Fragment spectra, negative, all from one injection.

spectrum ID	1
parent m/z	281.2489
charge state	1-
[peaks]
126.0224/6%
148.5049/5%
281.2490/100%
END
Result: Best ion formula, uncertain: C18H33O2-. A better scan would help confirm this. Eluted at 8.4 min. Collision energy 77.

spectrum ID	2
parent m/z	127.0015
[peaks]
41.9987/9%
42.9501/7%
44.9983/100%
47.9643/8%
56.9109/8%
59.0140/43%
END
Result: Reads as salt cluster ion (C3H4O4Na-). Confidence 0.97. Eluted at 8.4 min. Collision energy 77.

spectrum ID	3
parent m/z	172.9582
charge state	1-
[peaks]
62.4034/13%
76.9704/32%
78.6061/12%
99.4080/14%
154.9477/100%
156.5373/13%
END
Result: Best ion formula, uncertain: C2H5O5S2-. A better scan would help confirm this. Confidence 0.87. Eluted at 8.5 min. Collision energy 77.
Peak formulas, by exact mass: 154.9477 C2H3O4S2-; 76.9704 CHO2S-

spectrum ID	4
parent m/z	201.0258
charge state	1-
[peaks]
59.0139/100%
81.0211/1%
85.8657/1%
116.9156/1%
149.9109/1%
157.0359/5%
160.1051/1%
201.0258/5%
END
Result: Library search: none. Formula candidates: C5H13O4S2-, score 0.14. Eluted at 8.5 min. Collision energy 77.

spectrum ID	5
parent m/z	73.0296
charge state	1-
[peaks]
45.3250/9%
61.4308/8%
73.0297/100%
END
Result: Composition C3H5O2-; not identified further. A better scan would help confirm this. Eluted at 8.5 min. Collision energy 77.

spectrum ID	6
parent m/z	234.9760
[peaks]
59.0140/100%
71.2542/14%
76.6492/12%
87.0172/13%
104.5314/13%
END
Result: Reads as inorganic or metal-containing ion. A better scan would help confirm this. Confidence 0.78. Eluted at 8.5 min. Collision energy 77.

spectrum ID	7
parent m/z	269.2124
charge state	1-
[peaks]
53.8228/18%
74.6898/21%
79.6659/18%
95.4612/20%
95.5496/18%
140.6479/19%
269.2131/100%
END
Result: Best ion formula, uncertain: C16H29O3-. A better scan would help confirm this. Eluted at 8.5 min. Collision energy 77.

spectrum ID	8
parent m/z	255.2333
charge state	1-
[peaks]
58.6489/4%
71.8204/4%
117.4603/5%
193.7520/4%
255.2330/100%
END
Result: Composition C16H31O2-; not identified further. A better scan would help confirm this. Eluted at 8.5 min. Collision energy 77.

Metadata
Species: Escherichia coli
Mass spectrometer: Thermo Orbitrap Exploris 240
This injection: material: bacterial cell pellet; strain: clinical isolate; time: 2 h; dose: 4x MIC
Title: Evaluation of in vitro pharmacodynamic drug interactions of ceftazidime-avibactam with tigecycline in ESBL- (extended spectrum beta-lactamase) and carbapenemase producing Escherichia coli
